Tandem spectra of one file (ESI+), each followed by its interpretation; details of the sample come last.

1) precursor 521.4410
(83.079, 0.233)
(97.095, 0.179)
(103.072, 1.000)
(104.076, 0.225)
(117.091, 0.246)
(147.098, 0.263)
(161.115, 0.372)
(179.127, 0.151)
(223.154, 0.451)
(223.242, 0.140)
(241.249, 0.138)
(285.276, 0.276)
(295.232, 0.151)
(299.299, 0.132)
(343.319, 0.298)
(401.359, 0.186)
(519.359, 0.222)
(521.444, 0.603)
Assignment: Tentative composition C29H61O7+. Retention time: 5.6 min.

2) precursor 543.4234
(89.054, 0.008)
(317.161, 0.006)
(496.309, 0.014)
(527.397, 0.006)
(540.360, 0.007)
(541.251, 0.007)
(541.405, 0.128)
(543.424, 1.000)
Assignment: Tentative formulas, best first: C31H59O7+ 0.19. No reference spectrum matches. Retention time: 5.6 min.

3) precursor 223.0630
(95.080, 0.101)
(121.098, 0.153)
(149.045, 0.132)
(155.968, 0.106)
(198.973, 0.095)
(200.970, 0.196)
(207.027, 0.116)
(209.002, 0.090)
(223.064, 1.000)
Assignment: Tentative composition C9H19S3+. Retention time: 5.7 min.

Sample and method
Sample origin: Homo sapiens
MS platform: maXis
Study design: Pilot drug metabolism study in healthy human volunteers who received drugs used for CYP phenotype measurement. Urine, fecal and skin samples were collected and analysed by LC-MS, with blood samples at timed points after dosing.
Run details: material: skin; clinical group: healthy
Data set: DrugMetabolism
Keywords: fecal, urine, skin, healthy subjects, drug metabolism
